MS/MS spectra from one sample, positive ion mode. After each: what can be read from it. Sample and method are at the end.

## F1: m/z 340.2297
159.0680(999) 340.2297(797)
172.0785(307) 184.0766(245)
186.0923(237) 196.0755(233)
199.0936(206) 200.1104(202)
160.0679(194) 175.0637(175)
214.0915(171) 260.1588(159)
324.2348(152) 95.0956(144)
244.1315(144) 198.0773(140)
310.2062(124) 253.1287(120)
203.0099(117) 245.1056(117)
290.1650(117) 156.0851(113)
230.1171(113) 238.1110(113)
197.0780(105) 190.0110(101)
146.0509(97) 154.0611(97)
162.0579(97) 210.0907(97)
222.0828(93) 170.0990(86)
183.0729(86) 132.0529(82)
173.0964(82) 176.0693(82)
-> Tentative composition C22H30NO2+. A better scan would help confirm this. tR 5.2 min.

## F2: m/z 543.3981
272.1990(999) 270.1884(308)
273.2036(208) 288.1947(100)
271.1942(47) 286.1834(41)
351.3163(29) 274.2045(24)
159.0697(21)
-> Tentative composition C36H51N2O2+. (p = 0.82). tR 4.6 min.
Peak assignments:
  272.1990 = C18H26NO+
  286.1834 = C18H24NO2+
  288.1947 = C18H26NO2+

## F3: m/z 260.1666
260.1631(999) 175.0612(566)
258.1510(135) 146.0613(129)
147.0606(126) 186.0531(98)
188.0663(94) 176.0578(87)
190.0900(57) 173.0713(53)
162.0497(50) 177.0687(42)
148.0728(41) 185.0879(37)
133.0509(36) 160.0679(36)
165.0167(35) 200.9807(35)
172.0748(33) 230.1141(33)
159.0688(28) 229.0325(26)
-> C16H22NO2+; most likely C16H21NO2 as [M+H]+. No structure assigned. (p = 0.79). tR 5.2 min.
Candidates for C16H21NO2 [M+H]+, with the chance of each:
  2-heptyl-3-hydroxy-4(1H)-Quinolone, CCCCCCCc1nc2ccccc2c(O)c1O, p=44%
  something else, p=56%
Peak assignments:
  146.0613 = C9H8NO+
  172.0748 = C11H10NO+ loss of C5H12O
  260.1631 = precursor

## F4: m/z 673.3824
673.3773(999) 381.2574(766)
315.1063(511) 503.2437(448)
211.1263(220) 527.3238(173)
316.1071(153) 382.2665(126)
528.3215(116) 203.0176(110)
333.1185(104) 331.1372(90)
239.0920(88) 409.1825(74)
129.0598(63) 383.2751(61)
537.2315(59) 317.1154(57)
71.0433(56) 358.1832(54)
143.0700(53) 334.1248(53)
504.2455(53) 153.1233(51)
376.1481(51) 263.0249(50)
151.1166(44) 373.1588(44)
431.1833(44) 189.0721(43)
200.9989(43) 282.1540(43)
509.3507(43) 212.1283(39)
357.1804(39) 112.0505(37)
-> [M+Na]+ of C32H58O13; a weak lead is Rha-Rha-C10-C10, CCCCCCCC(CC(=O)O)OC(=O)CC(CCCCCCC)OC1OC(C)C(O)C(O)C1OC1OC(C)C(O)C(O)C1O or something close to it. Likely class: Fatty Acyls. (p = 0.62). tR 5.1 min.
Candidates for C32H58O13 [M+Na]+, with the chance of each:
  Rha-Rha-C10-C10, CCCCCCCC(CC(=O)O)OC(=O)CC(CCCCCCC)OC1OC(C)C(O)C(O)C1OC1OC(C)C(O)C(O)C1O, p=62%
  CCCCCCCC(CC(=O)O)OC(=O)CC(CCCCCCC)OC1OC(C)C(O)C(OC2OC(C)C(O)C(O)C2O)C1O, p=6%
  CCCCCCCC(CC(=O)O)OC(=O)CC(CCCCCCC)OC1(OC2OC(C)C(O)C(O)C2O)COC(C)C(O)C1O, p=5%
  CCCCCC(C)C(CC(=O)O)OC(=O)CC(OC1OC(C)C(O)C(O)C1OC1OC(C)C(O)C(O)C1O)C(C)CCCCC, p=4%
  something else, p=23%
Peak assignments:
  143.0700 = C7H11O3+
  153.1233 = C8H18NaO+
  189.0721 = C6H14NaO5+
  200.9989 = C5H6NaO7+
  239.0920 = C12H15O5+
  263.0249 = C5H11O12+
  381.2574 = C20H38NaO5+
  409.1825 = C19H30NaO8+
  673.3773 = precursor

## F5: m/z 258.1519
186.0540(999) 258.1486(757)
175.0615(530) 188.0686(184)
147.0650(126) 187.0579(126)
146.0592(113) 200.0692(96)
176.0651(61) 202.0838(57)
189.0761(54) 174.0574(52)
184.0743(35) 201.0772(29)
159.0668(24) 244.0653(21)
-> Reads as calcium adduct ion (CaC13H25NNa+). (p = 0.64). tR 4.4 min.

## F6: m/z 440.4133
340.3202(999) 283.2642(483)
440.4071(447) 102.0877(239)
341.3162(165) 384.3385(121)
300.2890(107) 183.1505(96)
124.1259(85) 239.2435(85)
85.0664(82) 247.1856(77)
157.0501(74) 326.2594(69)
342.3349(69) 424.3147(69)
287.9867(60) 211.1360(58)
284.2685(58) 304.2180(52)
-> C27H54NO3+; most likely C27H53NO3 as [M+H]+. No structure assigned. Likely class: Fatty Acyls. A better scan would help confirm this. (p = 0.88). tR 5.3 min.
Candidates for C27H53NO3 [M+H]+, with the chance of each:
  CCCCCCCCCCCCCCCC(=O)OCCN1C(C)(C)CC(O)CC1(C)C (in silico), p=17%
  something else, p=83%
Peak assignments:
  85.0664 = C5H9O+
  283.2642 = C18H35O2+
  300.2890 = C18H38NO2+
  340.3202 = C21H42NO2+
  341.3162 = C25H41+ loss of C2H13NO3
  342.3349 = C21H44NO2+ loss of C6H10O
  440.4071 = precursor

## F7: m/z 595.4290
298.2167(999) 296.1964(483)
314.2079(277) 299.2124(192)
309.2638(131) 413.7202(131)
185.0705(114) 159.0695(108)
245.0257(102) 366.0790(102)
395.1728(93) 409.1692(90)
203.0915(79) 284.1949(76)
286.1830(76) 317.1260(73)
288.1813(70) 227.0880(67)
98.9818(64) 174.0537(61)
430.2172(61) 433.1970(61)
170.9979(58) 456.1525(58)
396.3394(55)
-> Tentative composition C40H55N2O2+. A better scan would help confirm this. (p = 0.78). tR 4.8 min.
Peak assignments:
  174.0537 = C10H8NO2+
  185.0705 = C11H9N2O+
  227.0880 = C18H11+
  286.1830 = C18H24NO2+
  298.2167 = C20H28NO+
  299.2124 = C19H27N2O+
  314.2079 = C20H28NO2+
  317.1260 = C20H17N2O2+

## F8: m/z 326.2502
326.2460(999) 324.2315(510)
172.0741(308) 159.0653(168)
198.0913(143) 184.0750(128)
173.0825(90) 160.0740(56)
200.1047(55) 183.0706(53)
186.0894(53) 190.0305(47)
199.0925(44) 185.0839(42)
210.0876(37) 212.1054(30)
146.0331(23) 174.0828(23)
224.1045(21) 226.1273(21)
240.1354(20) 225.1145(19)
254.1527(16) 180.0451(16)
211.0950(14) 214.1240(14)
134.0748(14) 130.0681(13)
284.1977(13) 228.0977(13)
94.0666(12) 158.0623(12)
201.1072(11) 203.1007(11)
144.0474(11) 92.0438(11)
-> C22H32NO+; most likely C22H31NO as [M+H]+. No structure assigned. Likely class: Quinolines and derivatives. (p = 0.92). tR 5.2 min.
Candidates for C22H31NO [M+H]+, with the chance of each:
  2-[(E)-tridec-4-enyl]-1H-quinolin-4-one, CCCCCCCCC=CCCCc1cc(=O)c2ccccc2[nH]1, p=30%
  something else, p=70%
Peak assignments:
  160.0740 = C10H10NO+
  172.0741 = C11H10NO+
  184.0750 = C12H10NO+
  186.0894 = C12H12NO+
  198.0913 = C13H12NO+
  200.1047 = C13H14NO+
  212.1054 = C14H14NO+
  326.2460 = precursor

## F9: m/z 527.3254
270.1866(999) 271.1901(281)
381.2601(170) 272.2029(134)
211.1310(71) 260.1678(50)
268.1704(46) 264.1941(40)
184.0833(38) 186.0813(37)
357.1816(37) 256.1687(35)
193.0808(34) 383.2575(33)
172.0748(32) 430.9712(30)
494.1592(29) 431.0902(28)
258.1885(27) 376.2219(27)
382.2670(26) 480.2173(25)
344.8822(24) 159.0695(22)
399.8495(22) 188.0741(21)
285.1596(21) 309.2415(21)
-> Tentative composition C26H48NaO9+. Some main peaks are unassigned, so the spectrum may be mixed. tR 4.3 min.

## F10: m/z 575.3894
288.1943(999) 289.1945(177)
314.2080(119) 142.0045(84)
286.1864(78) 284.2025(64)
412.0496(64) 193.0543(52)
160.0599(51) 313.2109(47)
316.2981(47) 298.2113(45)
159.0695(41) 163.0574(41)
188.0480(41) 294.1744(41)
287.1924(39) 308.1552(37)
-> Tentative composition C36H51N2O4+. This ion alone may not settle the call. (p = 0.74). tR 4.6 min.
Peak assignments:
  160.0599 = C6H10NO4+
  284.2025 = C19H26NO+
  288.1943 = C18H26NO2+
  289.1945 = C22H25+
  313.2109 = C16H29N2O4+
  314.2080 = C20H28NO2+
  316.2981 = C22H38N+

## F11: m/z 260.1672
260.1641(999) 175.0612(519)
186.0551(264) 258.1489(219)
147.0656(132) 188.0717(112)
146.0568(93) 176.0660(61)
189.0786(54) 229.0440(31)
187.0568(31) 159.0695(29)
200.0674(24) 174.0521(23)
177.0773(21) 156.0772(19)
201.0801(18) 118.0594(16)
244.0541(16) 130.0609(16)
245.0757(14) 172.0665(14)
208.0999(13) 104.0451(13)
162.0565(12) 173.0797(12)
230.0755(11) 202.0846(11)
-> Tentatively 2-heptyl-3-hydroxy-4(1H)-Quinolone, CCCCCCCc1nc2ccccc2c(O)c1O (C16H21NO2, [M+H]+). tR 4.4 min.

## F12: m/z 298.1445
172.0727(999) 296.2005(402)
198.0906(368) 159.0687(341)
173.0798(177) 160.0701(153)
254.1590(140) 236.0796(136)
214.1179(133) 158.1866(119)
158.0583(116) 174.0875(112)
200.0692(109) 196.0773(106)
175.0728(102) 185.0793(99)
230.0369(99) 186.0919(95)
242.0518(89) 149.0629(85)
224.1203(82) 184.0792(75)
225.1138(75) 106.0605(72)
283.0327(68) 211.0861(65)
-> C16H21NNaO3+; most likely C16H21NO3 as [M+Na]+. No structure assigned. Likely class: Quinolines and derivatives. This ion alone may not settle the call. (p = 0.84). tR 4.2 min.
Peak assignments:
  172.0727 = C9H11NNaO+
  174.0875 = C9H13NNaO+
  175.0728 = C9H12NaO2+
  186.0919 = C12H12NO+
  196.0773 = C13H10NO+
  214.1179 = C12H17NNaO+ loss of C4H4O2

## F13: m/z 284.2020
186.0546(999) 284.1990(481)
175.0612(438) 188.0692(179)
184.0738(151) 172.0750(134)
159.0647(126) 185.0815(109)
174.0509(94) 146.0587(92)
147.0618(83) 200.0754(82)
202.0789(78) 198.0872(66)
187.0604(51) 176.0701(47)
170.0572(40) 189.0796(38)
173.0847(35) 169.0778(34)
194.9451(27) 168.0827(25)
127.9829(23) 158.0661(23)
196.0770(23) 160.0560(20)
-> Tentative composition C19H26NO+. A better scan would help confirm this. Some main peaks are unassigned, so the spectrum may be mixed. tR 4.8 min.

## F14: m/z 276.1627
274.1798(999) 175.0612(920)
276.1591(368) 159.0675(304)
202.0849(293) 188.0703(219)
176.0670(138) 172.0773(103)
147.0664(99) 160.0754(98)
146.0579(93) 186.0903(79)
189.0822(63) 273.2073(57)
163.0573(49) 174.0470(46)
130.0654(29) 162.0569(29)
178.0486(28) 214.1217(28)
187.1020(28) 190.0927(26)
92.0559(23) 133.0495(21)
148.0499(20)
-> C16H22NO3+; most likely C16H21NO3 as [M+H]+. No structure assigned. Likely class: Quinolines and derivatives. A better scan would help confirm this. (p = 0.80). tR 4.3 min.
Candidates, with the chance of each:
  2-heptyl-1,3-dihydroxyquinolin-4-one, CCCCCCCc1c(O)c(=O)c2ccccc2n1O as [M+H]+, p=11%
  1-hydroxy-2-(7-hydroxyheptyl)quinolin-1-ium-4-ol, OCCCCCCCc1cc(O)c2ccccc2[n+]1O as [M+H]+, p=9%
  3-hydroxy-2-(7-hydroxyheptyl)-1H-quinolin-4-one, OCCCCCCCc1nc2ccccc2c(O)c1O as [M+H]+ (in silico), p=9%
  something else, p=71%
Peak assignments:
  160.0754 = C10H10NO+
  172.0773 = C11H10NO+
  186.0903 = C12H12NO+ loss of C4H10O2
  188.0703 = C11H10NO2+ loss of C5H12O
  202.0849 = C12H12NO2+ loss of C4H10O
  276.1591 = precursor

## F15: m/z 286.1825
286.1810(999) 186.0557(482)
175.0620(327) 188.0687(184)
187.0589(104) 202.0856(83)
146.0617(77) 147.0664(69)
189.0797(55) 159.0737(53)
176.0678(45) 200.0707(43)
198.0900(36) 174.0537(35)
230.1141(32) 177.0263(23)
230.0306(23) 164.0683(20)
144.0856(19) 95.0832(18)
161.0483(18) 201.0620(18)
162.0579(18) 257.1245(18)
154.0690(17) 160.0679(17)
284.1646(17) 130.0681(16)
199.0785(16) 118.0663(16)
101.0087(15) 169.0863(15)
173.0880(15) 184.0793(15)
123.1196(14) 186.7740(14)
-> Reads as calcium adduct ion (CaC15H29NNa+). (p = 0.79). tR 5.2 min.

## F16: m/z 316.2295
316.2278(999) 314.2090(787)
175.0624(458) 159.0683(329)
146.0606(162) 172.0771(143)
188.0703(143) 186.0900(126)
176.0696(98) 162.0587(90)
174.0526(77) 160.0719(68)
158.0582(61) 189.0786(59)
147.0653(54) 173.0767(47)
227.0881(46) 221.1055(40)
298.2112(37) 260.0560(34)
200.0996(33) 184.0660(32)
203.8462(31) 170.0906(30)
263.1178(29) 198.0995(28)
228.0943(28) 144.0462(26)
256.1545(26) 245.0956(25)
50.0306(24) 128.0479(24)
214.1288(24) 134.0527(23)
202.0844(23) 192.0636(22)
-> Tentative composition C20H30NO2+. A better scan would help confirm this. (p = 0.55). tR 5.2 min.
Peak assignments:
  146.0606 = C9H8NO+
  158.0582 = C10H8NO+
  172.0771 = C11H10NO+
  176.0696 = C10H10NO2+
  186.0900 = C12H12NO+
  188.0703 = C11H10NO2+
  316.2278 = precursor

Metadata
Sample origin: Pseudomonas aeruginosa
Mass spectrometer: microTOF LC
Study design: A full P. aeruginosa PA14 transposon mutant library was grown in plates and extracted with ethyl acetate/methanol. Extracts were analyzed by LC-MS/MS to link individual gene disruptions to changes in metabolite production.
Strain: PA14
Genotype: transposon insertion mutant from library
Extract: ethyl acetate/methanol
Data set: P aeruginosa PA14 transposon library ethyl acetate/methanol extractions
